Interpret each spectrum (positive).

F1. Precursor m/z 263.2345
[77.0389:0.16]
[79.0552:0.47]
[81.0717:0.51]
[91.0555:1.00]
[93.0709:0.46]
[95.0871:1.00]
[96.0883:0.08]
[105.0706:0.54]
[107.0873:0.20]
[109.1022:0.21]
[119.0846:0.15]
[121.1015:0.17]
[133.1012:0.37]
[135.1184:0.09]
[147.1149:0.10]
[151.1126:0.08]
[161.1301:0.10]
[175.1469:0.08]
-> Tentative composition C18H31O+. RT = 7.8 min

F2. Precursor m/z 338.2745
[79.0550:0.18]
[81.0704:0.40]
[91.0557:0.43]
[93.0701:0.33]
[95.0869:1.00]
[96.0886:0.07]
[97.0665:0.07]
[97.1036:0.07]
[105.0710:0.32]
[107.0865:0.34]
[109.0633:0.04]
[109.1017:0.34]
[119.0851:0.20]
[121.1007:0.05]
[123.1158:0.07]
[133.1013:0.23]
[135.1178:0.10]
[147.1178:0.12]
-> Small ions: 133.1013 C10H13+, 123.1158 C9H15+, 121.1007 C9H13+, 119.0851 C9H11+, 109.1017 C8H13+, 93.0701 C7H9+, 81.0704 C6H9+, 79.0550 C6H7+. RT = 7.8 min

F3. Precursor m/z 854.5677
[106.0508:0.14]
[155.0107:0.10] C3H8O5P+
[173.0192:0.05]
[219.2082:0.07]
[237.2202:0.13] C16H29O+
[260.0487:0.07]
[267.2703:0.05]
[341.3027:1.00] C21H41O3+
[342.3051:0.26]
[354.3007:0.11] C21H40NO3+
[385.1870:0.08] C19H29O8+
[386.1938:0.07]
[387.1822:0.11]
[421.2695:0.34] C21H42O6P+
[422.2676:0.05]
[508.2957:0.15]
[526.3114:0.25] C24H49NO9P+
[527.3168:0.08]
-> Tentative composition C43H85NO13P+. (p = 0.65). RT = 7.6 min

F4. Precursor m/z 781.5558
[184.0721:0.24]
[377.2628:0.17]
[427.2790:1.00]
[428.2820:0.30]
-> Tentatively the lipid PC 36:5 (C44H78NO8P, [M+H]+). The selected precursor is its M+1 isotope peak. (p = 0.60). RT = 8.0 min

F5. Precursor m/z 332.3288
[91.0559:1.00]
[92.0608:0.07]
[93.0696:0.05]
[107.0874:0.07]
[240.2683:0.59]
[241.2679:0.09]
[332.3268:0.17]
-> The ion is C23H42N+. This scan alone may not settle the call. Much of the strong signal is not assigned to this ion. RT = 7.4 min

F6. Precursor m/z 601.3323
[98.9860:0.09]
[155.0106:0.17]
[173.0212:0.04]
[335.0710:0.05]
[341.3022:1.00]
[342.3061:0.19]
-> The ion is C27H54O12P+. RT = 7.9 min

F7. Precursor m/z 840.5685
[146.0039:0.05]
[176.9952:0.07] C5H6O5P+
[445.2657:0.56]
[446.2766:0.08]
[487.2223:0.05]
[488.3094:1.00]
[489.3210:0.16] C29H45O6+
[490.3228:0.05]
-> Tentative composition C46H83NO10P+. This scan alone may not settle the call. (p = 0.75). RT = 7.4 min

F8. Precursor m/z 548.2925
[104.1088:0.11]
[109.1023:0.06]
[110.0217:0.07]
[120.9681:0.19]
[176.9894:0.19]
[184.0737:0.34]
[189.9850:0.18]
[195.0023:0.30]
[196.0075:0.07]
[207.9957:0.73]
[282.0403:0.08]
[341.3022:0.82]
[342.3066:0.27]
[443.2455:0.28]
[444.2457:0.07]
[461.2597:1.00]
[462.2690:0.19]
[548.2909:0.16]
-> The ion is C24H48NNaO9P+. RT = 7.6 min

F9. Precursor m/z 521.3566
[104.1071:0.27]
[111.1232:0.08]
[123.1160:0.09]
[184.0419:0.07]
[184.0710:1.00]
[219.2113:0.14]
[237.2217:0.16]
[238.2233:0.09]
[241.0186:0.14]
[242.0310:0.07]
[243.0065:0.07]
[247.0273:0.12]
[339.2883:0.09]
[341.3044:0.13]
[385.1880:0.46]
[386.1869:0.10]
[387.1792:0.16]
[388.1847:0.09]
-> Small ions: 123.1160 C9H15+, 104.1071 C5H14NO+. RT = 7.6 min

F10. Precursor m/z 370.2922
[81.0713:0.49]
[91.0554:0.80]
[93.0707:1.00] C7H9+
[95.0868:0.77]
[105.0706:0.70] C8H9+
[107.0863:0.94] C8H11+
[109.1018:0.33] C8H13+
[119.0853:0.39] C9H11+
[121.1012:0.85] C9H13+
[131.0860:0.72] C10H11+
[133.1009:0.42] C10H13+
[135.1168:0.76] C10H15+
[145.1005:0.54] C11H13+
[147.1167:0.29] C11H15+
[149.1310:0.46]
[159.1153:0.27]
[173.1316:0.40] C13H17+
[261.2187:0.46]
-> Tentatively the lipid MG 18:3 (C21H36O4, [M+NH4]+). (p = 0.53). RT = 7.5 min

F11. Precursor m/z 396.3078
[81.0720:0.26]
[91.0543:1.00] C7H7+
[93.0677:0.25]
[95.0856:0.20] C7H11+
[105.0694:0.68] C8H9+
[107.0859:0.34] C8H11+
[117.0700:0.30] C9H9+
[119.0835:0.47]
[121.1012:0.22] C9H13+
[131.0839:0.35]
[133.1001:0.48] C10H13+
[135.0776:0.19]
[143.0861:0.38] C11H11+
[145.1013:0.45] C11H13+
[147.1178:0.45]
[157.1015:0.38] C12H13+
[171.1149:0.53]
[175.1454:0.26]
-> Tentatively the lipid MG 20:4 (C23H38O4, [M+NH4]+). (p = 0.56). RT = 7.8 min

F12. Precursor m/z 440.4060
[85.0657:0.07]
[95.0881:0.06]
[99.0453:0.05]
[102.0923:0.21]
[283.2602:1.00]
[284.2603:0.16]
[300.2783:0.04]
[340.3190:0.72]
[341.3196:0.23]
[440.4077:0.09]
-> The ion is C27H54NO3+. This scan alone may not settle the call. RT = 7.6 min

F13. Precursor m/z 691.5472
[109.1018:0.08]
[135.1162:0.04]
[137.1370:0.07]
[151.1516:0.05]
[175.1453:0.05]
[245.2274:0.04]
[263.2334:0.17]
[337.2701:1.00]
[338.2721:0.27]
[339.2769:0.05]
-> Tentative composition C42H75O7+. This scan alone may not settle the call. Much of the strong signal is not assigned to this ion. RT = 7.9 min

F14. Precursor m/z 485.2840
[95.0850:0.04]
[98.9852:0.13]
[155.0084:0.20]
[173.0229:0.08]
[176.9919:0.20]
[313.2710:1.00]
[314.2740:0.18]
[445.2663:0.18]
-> The ion is C22H46O9P+. RT = 7.4 min

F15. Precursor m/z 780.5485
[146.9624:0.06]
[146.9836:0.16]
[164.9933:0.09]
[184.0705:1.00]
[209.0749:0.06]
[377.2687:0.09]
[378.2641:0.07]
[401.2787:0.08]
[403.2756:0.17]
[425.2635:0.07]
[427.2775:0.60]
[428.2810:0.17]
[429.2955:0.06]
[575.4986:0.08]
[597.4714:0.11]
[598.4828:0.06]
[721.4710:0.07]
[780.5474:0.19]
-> The ion is C44H79NO8P+. RT = 8.1 min

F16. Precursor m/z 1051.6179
[106.0507:0.16] C3H8NO3+
[260.0502:0.04]
[341.3031:0.77] C21H41O3+
[342.3072:0.15]
[354.3010:0.05] C21H40NO3+
[421.2687:0.23]
[422.2677:0.05]
[508.3006:0.28]
[509.3000:0.09]
[526.3136:1.00]
[527.3147:0.27]
[528.3303:0.05]
-> The ion is C48H97N2O18P2+. (p = 0.95). RT = 7.6 min

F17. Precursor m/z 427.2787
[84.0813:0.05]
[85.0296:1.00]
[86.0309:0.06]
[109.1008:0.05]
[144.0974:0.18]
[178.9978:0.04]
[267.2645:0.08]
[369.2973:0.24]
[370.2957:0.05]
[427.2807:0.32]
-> The ion is C25H40NaO4+. This ion alone may not settle the call. RT = 8.0 min

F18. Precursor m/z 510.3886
[86.0962:0.10] C5H12N+
[98.9861:0.04]
[104.1076:0.84] C5H14NO+
[125.0008:0.36]
[176.9918:0.08]
[181.0232:0.06]
[184.0725:1.00] C5H15NO4P+
[185.0754:0.06]
[195.0012:0.12]
[240.0961:0.08]
[313.2676:0.05]
[508.3714:0.09]
[510.3911:0.12] C26H57NO6P+ precursor
-> Likely the lipid LPC O-18:0 (C26H56NO6P, [M+H]+). (p = 0.74). RT = 7.4 min

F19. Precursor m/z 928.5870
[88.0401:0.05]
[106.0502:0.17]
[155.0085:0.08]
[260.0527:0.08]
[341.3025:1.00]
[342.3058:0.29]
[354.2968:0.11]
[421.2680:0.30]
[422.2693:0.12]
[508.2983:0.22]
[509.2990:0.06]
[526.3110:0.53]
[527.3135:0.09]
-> Small ions: 106.0502 C3H8NO3+, 88.0401 C3H6NO2+. RT = 7.7 min

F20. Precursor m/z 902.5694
[155.0148:0.05]
[208.0012:0.05] C5H7NO6P+
[341.3032:0.08] C21H41O3+
[377.2599:0.04]
[378.2627:0.05] C22H36NO4+
[443.2451:0.06]
[461.2618:0.14]
[462.2592:0.09] C22H41NO7P+
[548.2924:1.00]
[549.2885:0.20]
[550.2980:0.05]
-> Tentatively the lipid PI 38:5 (C47H81O13P, [M+NH4]+). (p = 0.61). RT = 8.0 min

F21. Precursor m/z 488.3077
[86.1047:0.05]
[95.0872:0.07]
[98.9858:0.23]
[109.1062:0.06]
[120.9663:0.15]
[146.0018:0.13]
[155.0088:0.18]
[156.0142:0.07]
[173.0171:0.11]
[176.9921:0.54] C3H7NaO5P+
[195.0022:0.11] C3H9NaO6P+
[239.2386:0.06]
[313.2729:1.00] C19H37O3+
[314.2724:0.52]
[315.2777:0.08]
[365.3027:0.07] C21H42NaO3+
[445.2691:0.88] C21H43NaO6P+ (C2H5N lost)
[446.2652:0.11] C20H42NNaO6P+ (C3H6 lost)
-> Tentatively the lipid LPE O-18:1 (C23H48NO6P, [M+Na]+). (p = 0.57). RT = 7.4 min

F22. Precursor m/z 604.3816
[87.0456:0.06]
[121.0651:0.15] C8H9O+
[147.0788:0.06]
[155.0137:0.06]
[157.1353:0.06]
[163.0715:0.12]
[166.1592:0.05] C11H20N+
[177.1272:1.00] C12H17O+
[177.1897:0.06]
[178.1329:0.14]
[207.1041:0.43] C15H13N+•
[208.1026:0.12]
[219.1382:0.16] C14H19O2+
[220.1432:0.06]
[263.1611:0.32]
[341.3002:0.10]
[342.3121:0.07]
[366.3413:0.06]
-> The ion is C34H54NO8+. This scan alone may not settle the call. (p = 0.91). RT = 7.7 min

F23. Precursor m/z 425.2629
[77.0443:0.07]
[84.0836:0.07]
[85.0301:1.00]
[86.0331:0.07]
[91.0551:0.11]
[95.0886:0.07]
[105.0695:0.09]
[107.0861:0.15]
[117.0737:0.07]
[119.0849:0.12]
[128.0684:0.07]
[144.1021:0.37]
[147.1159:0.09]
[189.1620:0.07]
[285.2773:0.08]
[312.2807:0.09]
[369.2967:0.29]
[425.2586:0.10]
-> Tentative composition C25H38NaO4+. This ion alone may not settle the call. Much of the strong signal is not assigned to this ion. RT = 7.9 min

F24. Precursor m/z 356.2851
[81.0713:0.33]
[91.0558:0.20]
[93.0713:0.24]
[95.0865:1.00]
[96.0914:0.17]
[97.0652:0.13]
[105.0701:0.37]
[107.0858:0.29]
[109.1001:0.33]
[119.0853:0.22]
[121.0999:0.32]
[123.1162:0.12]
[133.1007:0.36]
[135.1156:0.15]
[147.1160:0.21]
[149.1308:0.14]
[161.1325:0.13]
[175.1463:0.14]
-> Tentative composition C21H39O4+. The selected precursor is its M+1 isotope peak. RT = 7.7 min

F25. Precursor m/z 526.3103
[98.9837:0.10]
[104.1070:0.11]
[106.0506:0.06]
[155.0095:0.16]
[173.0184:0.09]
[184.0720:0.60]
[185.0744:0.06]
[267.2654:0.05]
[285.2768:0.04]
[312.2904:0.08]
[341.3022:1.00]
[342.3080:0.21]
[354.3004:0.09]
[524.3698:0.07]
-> The ion is C24H49NO9P+. RT = 7.5 min

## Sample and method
Species: Mus musculus
Acquired on: maXis 4G
Preparation in this study: Samples extracted with methanol-water (7:3) with sulfadimethoxine internal standard; reverse phase C18 LC-MS on a maXis qTOF, positive electrospray.
Study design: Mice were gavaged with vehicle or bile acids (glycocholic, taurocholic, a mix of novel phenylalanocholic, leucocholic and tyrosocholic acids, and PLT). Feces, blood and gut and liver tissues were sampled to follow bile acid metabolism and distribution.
Treatment: vehicle
Extract: methanol-water (7:3)
Material: stomach
Data set: Bile acids gavage experiment
